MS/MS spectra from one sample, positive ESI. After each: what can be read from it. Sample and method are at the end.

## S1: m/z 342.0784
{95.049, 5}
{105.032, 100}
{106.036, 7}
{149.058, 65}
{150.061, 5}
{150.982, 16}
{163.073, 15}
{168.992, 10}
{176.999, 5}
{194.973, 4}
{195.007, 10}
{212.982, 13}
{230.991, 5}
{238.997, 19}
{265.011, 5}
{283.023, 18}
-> Reads as calcium adduct ion (CaC17H19N2OCl+). Retention time: 6.0 min.

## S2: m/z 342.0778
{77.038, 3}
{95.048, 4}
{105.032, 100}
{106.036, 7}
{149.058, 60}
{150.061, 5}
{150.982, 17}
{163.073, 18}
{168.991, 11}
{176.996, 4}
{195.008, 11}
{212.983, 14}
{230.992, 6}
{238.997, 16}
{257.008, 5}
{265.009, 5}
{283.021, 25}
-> Reads as calcium adduct ion (CaC17H19N2OCl+). Retention time: 6.1 min.

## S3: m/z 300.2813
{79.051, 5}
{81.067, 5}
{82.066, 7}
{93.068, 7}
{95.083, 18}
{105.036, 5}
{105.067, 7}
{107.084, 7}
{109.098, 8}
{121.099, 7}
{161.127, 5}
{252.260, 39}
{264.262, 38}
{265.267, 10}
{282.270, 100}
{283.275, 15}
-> Neutral losses: H2O to 282.270, 2 H2O to 264.262. By mass alone: 82.066 C5H8N+. No formula scored well. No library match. Retention time: 6.3 min.

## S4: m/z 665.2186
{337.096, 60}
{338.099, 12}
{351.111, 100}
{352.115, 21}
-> Tentative formulas, best first: C42H33O8+ (100% of fragment height). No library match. Retention time: 6.4 min.

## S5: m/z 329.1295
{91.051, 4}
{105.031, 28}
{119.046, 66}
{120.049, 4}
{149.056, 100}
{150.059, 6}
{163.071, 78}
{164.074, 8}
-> Tentative formulas, best first: C13H21N4O4S+ (96% of fragment height). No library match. Retention time: 6.4 min.

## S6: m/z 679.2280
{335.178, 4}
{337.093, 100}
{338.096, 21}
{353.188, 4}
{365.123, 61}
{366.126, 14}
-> Tentative formulas, best first: C32H39O16+ (88% of fragment height). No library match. Retention time: 6.6 min.

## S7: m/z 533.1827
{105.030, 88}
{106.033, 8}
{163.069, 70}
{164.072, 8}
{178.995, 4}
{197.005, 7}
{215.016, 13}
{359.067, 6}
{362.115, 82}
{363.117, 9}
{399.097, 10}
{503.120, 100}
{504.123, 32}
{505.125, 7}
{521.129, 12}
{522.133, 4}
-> Tentative composition C30H29O9+. Another ion of the same compound would help confirm this. Some main peaks are unassigned, so the spectrum may be mixed. Retention time: 6.6 min.

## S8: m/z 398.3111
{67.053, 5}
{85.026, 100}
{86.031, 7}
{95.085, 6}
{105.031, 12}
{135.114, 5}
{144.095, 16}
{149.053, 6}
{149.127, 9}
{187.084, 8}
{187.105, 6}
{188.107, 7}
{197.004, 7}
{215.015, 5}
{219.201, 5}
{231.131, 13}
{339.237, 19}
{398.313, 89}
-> Neutral losses: C3H9N to 339.237. By mass alone: 149.127 C6H17N2O2+. No formula scored well. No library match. Retention time: 6.7 min.

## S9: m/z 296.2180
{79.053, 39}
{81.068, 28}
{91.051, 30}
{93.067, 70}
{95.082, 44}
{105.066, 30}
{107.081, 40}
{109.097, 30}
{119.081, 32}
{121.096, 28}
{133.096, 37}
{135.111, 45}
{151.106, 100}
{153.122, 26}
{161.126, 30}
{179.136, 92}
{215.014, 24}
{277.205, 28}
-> By mass alone: 135.111 C5H15N2O2+, 133.096 C5H13N2O2+, 121.096 C4H13N2O2+. No formula scored well. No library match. Retention time: 6.7 min.

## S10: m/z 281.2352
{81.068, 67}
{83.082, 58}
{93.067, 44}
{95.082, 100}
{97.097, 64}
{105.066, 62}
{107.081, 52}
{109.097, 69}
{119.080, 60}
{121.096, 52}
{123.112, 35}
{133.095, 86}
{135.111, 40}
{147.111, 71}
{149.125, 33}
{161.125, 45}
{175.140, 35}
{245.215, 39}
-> Neutral losses: 2 H2O to 245.215. No formula scored well. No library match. Retention time: 6.8 min.

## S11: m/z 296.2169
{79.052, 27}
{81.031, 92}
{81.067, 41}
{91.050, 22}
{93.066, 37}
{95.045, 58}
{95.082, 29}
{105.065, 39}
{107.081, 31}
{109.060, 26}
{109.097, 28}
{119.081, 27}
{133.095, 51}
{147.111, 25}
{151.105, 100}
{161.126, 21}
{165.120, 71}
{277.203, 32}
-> By mass alone: 119.081 C4H11N2O2+. No formula scored well. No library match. Retention time: 6.8 min.

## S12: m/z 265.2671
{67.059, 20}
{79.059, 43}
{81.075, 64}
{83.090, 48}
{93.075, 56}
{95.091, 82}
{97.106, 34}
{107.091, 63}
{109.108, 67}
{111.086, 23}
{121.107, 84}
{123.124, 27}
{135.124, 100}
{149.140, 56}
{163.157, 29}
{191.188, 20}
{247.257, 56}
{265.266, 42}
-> Tentative composition C17H33N2+. Some main peaks are unassigned, so the spectrum may be mixed. Retention time: 7.2 min.

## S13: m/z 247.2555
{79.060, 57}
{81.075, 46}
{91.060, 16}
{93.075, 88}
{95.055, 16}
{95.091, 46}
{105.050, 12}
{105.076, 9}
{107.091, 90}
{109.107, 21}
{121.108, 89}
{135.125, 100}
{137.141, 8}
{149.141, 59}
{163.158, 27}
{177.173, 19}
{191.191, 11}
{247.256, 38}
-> Neutral losses: C4H8 to 191.191. No formula scored well. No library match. Retention time: 7.2 min.

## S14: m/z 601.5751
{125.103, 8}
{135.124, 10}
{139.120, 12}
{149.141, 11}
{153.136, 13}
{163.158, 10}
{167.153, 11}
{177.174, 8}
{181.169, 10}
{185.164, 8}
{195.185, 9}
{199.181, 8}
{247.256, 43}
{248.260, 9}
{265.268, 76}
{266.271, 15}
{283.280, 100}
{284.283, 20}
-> By mass alone: 163.158 C6H19N4O+, 149.141 C5H17N4O+. No formula scored well. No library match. Retention time: 7.2 min.

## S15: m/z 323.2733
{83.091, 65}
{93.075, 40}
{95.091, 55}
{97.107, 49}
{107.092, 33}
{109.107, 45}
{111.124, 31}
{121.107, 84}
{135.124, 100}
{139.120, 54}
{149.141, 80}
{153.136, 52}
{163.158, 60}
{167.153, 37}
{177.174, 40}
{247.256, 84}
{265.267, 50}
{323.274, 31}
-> No formula scored well. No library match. Retention time: 7.2 min.

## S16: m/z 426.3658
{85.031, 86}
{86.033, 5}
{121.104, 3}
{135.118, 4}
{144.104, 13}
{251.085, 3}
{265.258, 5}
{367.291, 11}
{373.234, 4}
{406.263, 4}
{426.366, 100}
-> Neutral losses: C3H9N to 367.291. By mass alone: 144.104 C7H14NO2+, 85.031 C4H5O2+. No formula scored well. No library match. Retention time: 7.4 min.

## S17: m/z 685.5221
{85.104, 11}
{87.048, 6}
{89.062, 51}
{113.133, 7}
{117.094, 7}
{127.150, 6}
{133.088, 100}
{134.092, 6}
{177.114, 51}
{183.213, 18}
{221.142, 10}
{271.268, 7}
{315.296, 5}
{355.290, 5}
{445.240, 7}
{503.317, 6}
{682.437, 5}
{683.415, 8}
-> Ion C35H73O12+, likely [M+H]+ of C35H72O12; structure open. Class: Organooxygen compounds. Retention time: 7.5 min.
Possible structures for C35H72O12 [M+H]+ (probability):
CCCCCCCCCCCCCOCCOCCOCCOCCOCCOCCOCCOCCOCCOCCOCCO 42%
CC(C)CCCCCCCCCCOCCOCCOCCOCCOCCOCCOCCOCCOCCOCCOCCO 5%
something else 53%
Peaks:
m/z 183.213 C13H27+
m/z 177.114 C8H17O4+
m/z 133.088 C6H13O3+
m/z 127.150 C9H19+
m/z 113.133 C8H17+
m/z 89.062 C4H9O2+

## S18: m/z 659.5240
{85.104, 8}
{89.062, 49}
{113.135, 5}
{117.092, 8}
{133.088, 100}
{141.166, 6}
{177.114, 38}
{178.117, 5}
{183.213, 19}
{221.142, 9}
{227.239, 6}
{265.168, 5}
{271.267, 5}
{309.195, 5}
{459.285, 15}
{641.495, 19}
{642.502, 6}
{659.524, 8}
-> Tentative composition C39H72NaO6+. This spectrum alone may not be enough to confirm it. Retention time: 7.6 min.
Peaks:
m/z 659.524 C39H72NaO6+ precursor
m/z 271.267 C17H35O2+
m/z 265.168 C12H25O6+
m/z 227.239 C15H31O+
m/z 221.142 C10H21O5+
m/z 183.213 C13H27+
m/z 141.166 C10H21+
m/z 117.092 C6H13O2+
m/z 113.135 C8H17+

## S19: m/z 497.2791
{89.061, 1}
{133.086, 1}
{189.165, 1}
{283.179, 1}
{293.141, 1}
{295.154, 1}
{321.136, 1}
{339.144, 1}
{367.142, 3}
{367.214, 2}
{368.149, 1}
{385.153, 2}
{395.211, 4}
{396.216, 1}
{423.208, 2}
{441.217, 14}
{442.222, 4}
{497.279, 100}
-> Tentative composition C24H42NaO9+. This scan alone may not settle the call. Retention time: 7.7 min.

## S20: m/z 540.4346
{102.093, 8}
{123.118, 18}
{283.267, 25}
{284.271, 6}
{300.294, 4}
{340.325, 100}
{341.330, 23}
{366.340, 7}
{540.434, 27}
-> Ion C31H58NO6+, likely [M+H]+ of C31H57NO6; structure open. Class: Fatty Acyls. Retention time: 7.8 min.
Possible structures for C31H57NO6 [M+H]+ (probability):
CCCCCCCCCCCCCCCC(=O)OCCN1C(C)(C)CC(OC(=O)CCC(=O)O)CC1(C)C (in silico) 23%
something else 77%
Peaks:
m/z 540.434 C31H58NO6+ precursor
m/z 366.340 C23H44NO2+
m/z 340.325 C21H42NO2+
m/z 300.294 C18H38NO2+
m/z 283.267 C18H35O2+
m/z 123.118 C9H15+
m/z 102.093 C5H12NO+

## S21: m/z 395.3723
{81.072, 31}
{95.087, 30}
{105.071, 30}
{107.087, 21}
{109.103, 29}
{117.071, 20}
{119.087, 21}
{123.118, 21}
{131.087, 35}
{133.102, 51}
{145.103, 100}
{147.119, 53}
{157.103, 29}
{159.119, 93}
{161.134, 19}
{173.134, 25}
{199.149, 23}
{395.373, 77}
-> Tentative composition C29H47+. Class: Steroids and steroid derivatives. This scan alone may not settle the call. Retention time: 7.8 min.
Peaks:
m/z 395.373 C29H47+ precursor
m/z 199.149 C15H19+
m/z 173.134 C13H17+
m/z 161.134 C12H17+
m/z 159.119 C12H15+
m/z 157.103 C12H13+
m/z 147.119 C11H15+
m/z 145.103 C11H13+
m/z 133.102 C10H13+
m/z 131.087 C10H11+
m/z 123.118 C9H15+
m/z 119.087 C9H11+
m/z 117.071 C9H9+
m/z 109.103 C8H13+
m/z 107.087 C8H11+
m/z 105.071 C8H9+
m/z 95.087 C7H11+
m/z 81.072 C6H9+

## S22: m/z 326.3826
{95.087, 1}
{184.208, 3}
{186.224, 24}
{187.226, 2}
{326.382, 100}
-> [M]+ of C22H48N; a weak lead is Didecyl-dimethylammonium, CCCCCCCCCC[N+](C)(C)CCCCCCCCCC or something close to it. Class: Organonitrogen compounds. This scan alone may not settle the call. Retention time: 7.9 min.
Possible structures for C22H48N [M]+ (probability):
Didecyl-dimethylammonium, CCCCCCCCCC[N+](C)(C)CCCCCCCCCC 63%
something else 37%
Peaks:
m/z 326.382 C22H48N+ precursor
m/z 186.224 C12H28N+
m/z 184.208 C12H26N+

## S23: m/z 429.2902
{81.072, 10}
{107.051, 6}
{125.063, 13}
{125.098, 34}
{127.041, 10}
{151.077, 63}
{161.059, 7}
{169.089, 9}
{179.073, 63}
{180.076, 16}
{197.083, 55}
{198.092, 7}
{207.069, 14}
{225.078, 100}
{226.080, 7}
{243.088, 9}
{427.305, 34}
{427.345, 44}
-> Ion C23H41O7+, likely [M+H]+ of C23H40O7; structure open. This scan alone may not settle the call. Retention time: 7.9 min.
Peaks:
m/z 243.088 C11H15O6+
m/z 225.078 C11H13O5+
m/z 197.083 C10H13O4+
m/z 179.073 C10H11O3+
m/z 161.059 C10H9O2+
m/z 151.077 C9H11O2+
m/z 127.041 C6H7O3+
m/z 125.098 C8H13O+
m/z 107.051 C7H7O+

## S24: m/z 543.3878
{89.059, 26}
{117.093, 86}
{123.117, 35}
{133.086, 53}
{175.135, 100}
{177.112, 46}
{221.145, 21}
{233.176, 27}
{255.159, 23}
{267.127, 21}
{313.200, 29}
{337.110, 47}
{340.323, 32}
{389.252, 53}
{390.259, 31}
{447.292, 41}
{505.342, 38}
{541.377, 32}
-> By mass alone: 89.059 C4H9O2+. Tentative formulas, best first: C30H55O8+ (81% of fragment height). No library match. Retention time: 7.9 min.

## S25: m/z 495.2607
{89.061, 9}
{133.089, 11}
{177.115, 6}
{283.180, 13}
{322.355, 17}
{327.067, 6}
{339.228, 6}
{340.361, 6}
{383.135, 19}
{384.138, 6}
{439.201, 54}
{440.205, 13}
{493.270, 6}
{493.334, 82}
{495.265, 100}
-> Neutral losses: C4H8 to 439.201. By mass alone: 89.061 C4H9O2+. No formula scored well. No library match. Retention time: 8.0 min.

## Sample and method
Source: Homo sapiens
Acquired on: maXis
Preparation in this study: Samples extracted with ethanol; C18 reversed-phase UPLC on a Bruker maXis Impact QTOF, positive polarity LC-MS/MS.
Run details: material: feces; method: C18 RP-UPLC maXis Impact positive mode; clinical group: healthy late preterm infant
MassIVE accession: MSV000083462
